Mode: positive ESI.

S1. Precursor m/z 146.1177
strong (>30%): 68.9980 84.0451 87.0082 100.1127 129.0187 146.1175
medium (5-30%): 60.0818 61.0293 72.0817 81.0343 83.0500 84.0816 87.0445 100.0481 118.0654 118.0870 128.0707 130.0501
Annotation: Ion formula C7H16NO2+; adduct and structure open. RT 1.3 min.

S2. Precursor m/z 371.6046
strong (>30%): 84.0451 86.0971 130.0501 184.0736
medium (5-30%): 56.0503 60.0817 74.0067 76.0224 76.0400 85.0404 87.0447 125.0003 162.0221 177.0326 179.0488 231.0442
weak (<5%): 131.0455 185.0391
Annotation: By mass alone: 130.0501 C5H8NO3+, 87.0447 C4H7O2+, 86.0971 C5H12N+, 85.0404 C3H5N2O+, 84.0451 C4H6NO+, 76.0400 C2H6NO2+, 60.0817 C3H10N+, 56.0503 C3H6N+. Formula: undetermined. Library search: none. RT 2.0 min.

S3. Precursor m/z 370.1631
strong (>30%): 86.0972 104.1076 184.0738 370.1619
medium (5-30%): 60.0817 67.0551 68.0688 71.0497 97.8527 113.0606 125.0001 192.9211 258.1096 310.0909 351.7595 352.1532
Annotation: By mass alone: 113.0606 C6H9O2+, 104.1076 C5H14NO+, 86.0972 C5H12N+, 71.0497 C4H7O+, 67.0551 C5H7+, 60.0817 C3H10N+. Candidate ion formulas, none certain: C14H29NO8P+ (74% of fragment height); C19H25NNaO5+ (74% of fragment height). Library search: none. RT 4.3 min.

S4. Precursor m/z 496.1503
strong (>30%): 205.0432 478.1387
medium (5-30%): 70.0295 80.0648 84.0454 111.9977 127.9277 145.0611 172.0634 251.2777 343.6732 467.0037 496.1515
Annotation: By mass alone: 145.0611 C5H9N2O3+, 84.0454 C4H6NO+, 70.0295 C3H4NO+. Formula: undetermined. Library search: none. RT 4.3 min.

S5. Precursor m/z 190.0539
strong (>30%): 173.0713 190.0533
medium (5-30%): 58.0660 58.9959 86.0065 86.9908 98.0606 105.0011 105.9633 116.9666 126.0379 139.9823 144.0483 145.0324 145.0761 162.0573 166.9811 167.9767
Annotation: Best ion formula, uncertain: C7H12NO3S+. The call may need more than this one scan. Much of the strong signal is not assigned to this ion. RT 4.4 min.

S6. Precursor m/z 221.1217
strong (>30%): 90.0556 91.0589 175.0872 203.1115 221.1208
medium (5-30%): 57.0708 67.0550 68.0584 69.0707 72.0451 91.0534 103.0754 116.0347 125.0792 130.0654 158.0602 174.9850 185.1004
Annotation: Ion formula C9H18NO5+; adduct and structure open. What was isolated is the M+1 isotope of that ion. RT 4.5 min.

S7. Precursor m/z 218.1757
strong (>30%): 218.1752 [C11H24NO3+ (precursor)]
medium (5-30%): 55.0550 [C4H7+] 58.0659 [C3H8N+] 62.0609 [C2H8NO+] 69.0706 [C5H9+] 81.0708 [C6H9+] 93.0702 [C7H9+] 182.1537 200.1649 [C11H22NO2+]
weak (<5%): 67.0550 [C5H7+] 128.8748 137.0247
Annotation: Tentatively 9-(2-hydroxyethylamino)nonanoic acid, O=C(O)CCCCCCCCNCCO (C11H23NO3, [M+H]+). (p = 0.54). RT 4.7 min.
Possible structures for C11H23NO3 [M+H]+ (probability): 0.54 9-(2-hydroxyethylamino)nonanoic acid, O=C(O)CCCCCCCCNCCO; 0.46 other

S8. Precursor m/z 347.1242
strong (>30%): 347.1237 [C17H19N2O6+ (precursor)]
medium (5-30%): 67.0549 [C5H7+] 92.0502 [C6H6N+] 138.0551 [C7H8NO2+] 164.0705 [C9H10NO2+] 166.0498 [C8H8NO3+] 226.0866 [C14H12NO2+] 241.0970 255.1121 287.1027 301.1185 [C16H17N2O4+]
weak (<5%): 120.0448 [C7H6NO+] 182.0812 [C9H12NO3+] 198.0909 227.0816 [C13H11N2O2+] 268.0970 [C16H14NO3+] 269.0920 283.1081 [C16H15N2O3+]
Annotation: C17H19N2O6+; most likely C17H18N2O6 as [M+H]+. No structure assigned. (p = 0.79). RT 4.9 min.

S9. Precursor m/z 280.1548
strong (>30%): 85.0292 [C4H5O2+] 280.1550 [C15H22NO4+ (precursor)]
medium (5-30%): 60.0815 [C3H10N+] 86.0970 [C5H12N+] 97.0653 [C6H9O+] 120.0809 [C8H10N+] 166.0864 [C9H12NO2+]
weak (<5%): 87.1009 177.0340
Annotation: Best ion formula, uncertain: C15H22NO4+. (p = 0.73). RT 4.9 min.

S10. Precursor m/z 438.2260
strong (>30%): 60.0816 [C3H10N+] 86.0971 [C5H12N+] 104.1076 [C5H14NO+] 184.0736 [C5H15NO4P+] 438.2255 [C19H37NO8P+ (precursor)]
medium (5-30%): 71.0499 [C4H7O+] 71.0739 92.0987 98.9843 [H4O4P+] 100.0644 113.0438 125.0003 [C2H6O4P+] 159.0308
Annotation: C19H37NO8P+; most likely C19H36NO8P as [M+H]+. No structure assigned. Class: Glycerophospholipids. (p = 0.83). RT 5.2 min.

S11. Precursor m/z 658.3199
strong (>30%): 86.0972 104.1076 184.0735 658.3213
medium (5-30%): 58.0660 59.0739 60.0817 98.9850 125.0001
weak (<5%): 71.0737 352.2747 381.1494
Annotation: By mass alone: 104.1076 C5H14NO+, 86.0972 C5H12N+, 60.0817 C3H10N+, 58.0660 C3H8N+. Candidate ion formulas, none certain: C28H53NO14P+ (96% of fragment height); C33H49NNaO11+ (96% of fragment height). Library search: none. RT 5.5 min.

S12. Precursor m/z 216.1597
strong (>30%): 69.0707 [C5H9+] 198.1488
medium (5-30%): 55.0552 [C4H7+] 57.0709 [C4H9+] 67.0550 [C5H7+] 69.0288 79.0549 [C6H7+] 81.0705 [C6H9+] 83.0861 [C6H11+] 93.0706 [C7H9+] 95.0863 [C7H11+] 97.0653 [C6H9O+] 107.0862 [C8H11+] 135.1172 [C10H15+] 151.9394 152.1438 [C10H18N+] 153.1275 [C10H17O+] 170.1545 [C10H20NO+]
Annotation: C11H22NO3+; most likely C11H21NO3 as [M+H]+. No structure assigned. (p = 0.98). RT 5.6 min.
Possible structures for C11H21NO3 [M+H]+ (probability): 0.12 11-amino-11-oxoundecanoic acid, NC(=O)CCCCCCCCCC(=O)O (in silico); 0.88 other

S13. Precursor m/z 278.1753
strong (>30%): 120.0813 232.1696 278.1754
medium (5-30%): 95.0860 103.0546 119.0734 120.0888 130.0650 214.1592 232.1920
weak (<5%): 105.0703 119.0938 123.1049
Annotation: C16H24NO3+; most likely C16H23NO3 as [M+H]+. No structure assigned. RT 5.6 min.

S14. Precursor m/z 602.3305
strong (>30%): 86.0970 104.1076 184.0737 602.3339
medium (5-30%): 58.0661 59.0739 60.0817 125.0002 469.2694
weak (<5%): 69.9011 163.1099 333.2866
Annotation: By mass alone: 104.1076 C5H14NO+, 86.0970 C5H12N+, 60.0817 C3H10N+, 58.0661 C3H8N+. Candidate ion formulas, none certain: C31H49NNaO9+ (91% of fragment height). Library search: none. RT 5.7 min.

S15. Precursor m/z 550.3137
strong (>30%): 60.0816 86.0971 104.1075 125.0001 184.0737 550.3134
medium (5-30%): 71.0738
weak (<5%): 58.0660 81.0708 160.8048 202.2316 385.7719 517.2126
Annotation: Candidate ion formulas, none certain: C26H49NO9P+ (87% of fragment height); C31H45NNaO6+ (87% of fragment height). The first would be C26H48NO9P as [M+H]+. Under C26H49NO9P+: fragments: 184.0737 C5H15NO4P+, 125.0001 C2H6O4P+, 104.1075 C5H14NO+, 86.0971 C5H12N+, 81.0708 C6H9+, 60.0816 C3H10N+. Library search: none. RT 7.4 min.

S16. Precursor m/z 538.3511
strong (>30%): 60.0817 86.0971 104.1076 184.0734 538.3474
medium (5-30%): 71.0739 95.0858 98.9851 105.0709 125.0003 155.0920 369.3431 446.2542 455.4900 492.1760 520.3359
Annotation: Candidate ion formulas, none certain: C26H53NO8P+ (74% of fragment height). The first would be C26H52NO8P as [M+H]+. Under C26H53NO8P+: peaks explained: 184.0734 C5H15NO4P+, 125.0003 C2H6O4P+, 105.0709 C8H9+, 104.1076 C5H14NO+, 98.9851 H4O4P+, 95.0858 C7H11+, 86.0971 C5H12N+, 60.0817 C3H10N+. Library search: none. RT 8.0 min.

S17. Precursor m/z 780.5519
strong (>30%): 86.0971 [C5H12N+] 146.9820 [C2H5NaO4P+] 184.0735 780.5554 [C42H80NNaO8P+ (precursor)]
medium (5-30%): 55.0551 [C4H7+] 57.0706 [C4H9+] 60.0816 [C3H10N+] 67.0551 [C5H7+] 69.0707 [C5H9+] 71.0737 71.0863 [C5H11+] 81.0706 [C6H9+] 83.0861 [C6H11+] 85.1018 [C6H13+] 91.0549 [C7H7+] 95.0860 [C7H11+] 104.1072 [C5H14NO+] 125.0001
Annotation: Likely the lipid PC 34:2 (C42H80NO8P, [M+Na]+). This ion alone may not settle the call. (p = 0.89). RT 11.2 min.

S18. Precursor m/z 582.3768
strong (>30%): 86.0972 [C5H12N+] 125.0001 [C2H6O4P+] 184.0736 [C5H15NO4P+] 582.3774 [C28H57NO9P+ (precursor)]
medium (5-30%): 60.0816 [C3H10N+] 71.0738 104.1075 [C5H14NO+]
weak (<5%): 56.0503 65.0635 74.9672 496.3432 501.0289
Annotation: A weak lead: PC 20:0;O, C28H57NO9P, [M]+. (p = 0.62). RT 11.3 min.

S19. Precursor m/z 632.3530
strong (>30%): 86.0972 [C5H12N+] 449.2885 [C24H42NaO6+] 632.3529 [C29H56NNaO10P+ (precursor)]
medium (5-30%): 57.0709 [C4H9+] 71.0739 87.0447 [C4H7O2+] 115.0392 [C5H7O3+] 146.9819 [C2H5NaO4P+] 184.0743 577.4662
Annotation: Likely the lipid PC 21:1;O2 (C29H56NO10P, [M+Na]+). (p = 0.81). RT 11.3 min.

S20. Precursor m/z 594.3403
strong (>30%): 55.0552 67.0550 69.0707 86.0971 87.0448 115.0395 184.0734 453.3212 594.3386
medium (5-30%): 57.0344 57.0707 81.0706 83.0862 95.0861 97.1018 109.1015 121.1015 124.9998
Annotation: Candidate ion formulas, none certain: C28H53NO10P+ (97% of fragment height); C33H49NNaO7+ (100% of fragment height). The first would be C28H52NO10P as [M+H]+. Under C28H53NO10P+: fragments: 453.3212 C26H45O6+, 184.0734 C5H15NO4P+, 124.9998 C2H6O4P+, 121.1015 C9H13+, 115.0395 C5H7O3+, 109.1015 C8H13+, 97.1018 C7H13+, 95.0861 C7H11+, 87.0448 C4H7O2+, 86.0971 C5H12N+, 83.0862 C6H11+, 81.0706 C6H9+, 69.0707 C5H9+, 67.0550 C5H7+, 57.0707 C4H9+, 57.0344 C3H5O+, 55.0552 C4H7+. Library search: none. RT 11.4 min.

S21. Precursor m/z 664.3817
strong (>30%): 86.0971 [C5H12N+] 125.0000 [C2H6O4P+] 184.0735 [C5H15NO4P+]
medium (5-30%): 60.0816 [C3H10N+] 71.0737 664.3807 [C32H59NO11P+ (precursor)]
weak (<5%): 98.9847 [H4O4P+] 104.1076 [C5H14NO+]
Annotation: Likely the lipid PC 24:3;O3 (C32H58NO11P, [M+H]+). (p = 0.75). RT 11.4 min.

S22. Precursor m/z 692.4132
strong (>30%): 86.0972 [C5H12N+] 184.0735 [C5H15NO4P+]
medium (5-30%): 60.0816 [C3H10N+] 71.0737 104.1074 [C5H14NO+] 125.0002 [C2H6O4P+] 692.4133 [C34H63NO11P+ (precursor)]
weak (<5%): 98.9847 102.0911 416.9437 481.4178 568.4266
Annotation: C34H63NO11P+; most likely C34H62NO11P as [M+H]+. No structure assigned. Class: Glycerophospholipids. (p = 0.87). RT 12.1 min.

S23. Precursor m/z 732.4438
strong (>30%): 86.0971 [C5H12N+] 184.0734 [C5H15NO4P+]
medium (5-30%): 60.0816 [C3H10N+] 71.0737 125.0001 [C2H6O4P+] 732.4410 [C37H67NO11P+ (precursor)]
weak (<5%): 98.9847 104.1076
Annotation: Best ion formula, uncertain: C37H67NO11P+. (p = 0.65). RT 12.6 min.

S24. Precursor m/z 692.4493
strong (>30%): 86.0971 [C5H12N+] 184.0735 [C5H15NO4P+]
medium (5-30%): 60.0816 [C3H10N+] 71.0736 125.0001 [C2H6O4P+] 692.4476 [C35H67NO10P+ (precursor)]
weak (<5%): 98.9847 104.1075 [C5H14NO+]
Annotation: Best ion formula, uncertain: C35H67NO10P+. RT 13.1 min.

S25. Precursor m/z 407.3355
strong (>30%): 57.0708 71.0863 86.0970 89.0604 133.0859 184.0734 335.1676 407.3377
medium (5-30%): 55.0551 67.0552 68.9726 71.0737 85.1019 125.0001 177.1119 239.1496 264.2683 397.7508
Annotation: By mass alone: 89.0604 C4H9O2+, 86.0970 C5H12N+, 85.1019 C6H13+, 71.0863 C5H11+, 67.0552 C5H7+, 57.0708 C4H9+, 55.0551 C4H7+. Formula: undetermined. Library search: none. RT 13.2 min.

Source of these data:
Organism: Mus musculus
Instrument: Q Exactive
Preparation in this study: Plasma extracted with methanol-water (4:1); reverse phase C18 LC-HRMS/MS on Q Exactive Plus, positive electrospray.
This injection: method: C18 positive, Q Exactive Plus; treatment: prebiotic; material: blood plasma; extract: methanol-water (4:1); health: healthy; strain: C57Bl/6j
Dataset: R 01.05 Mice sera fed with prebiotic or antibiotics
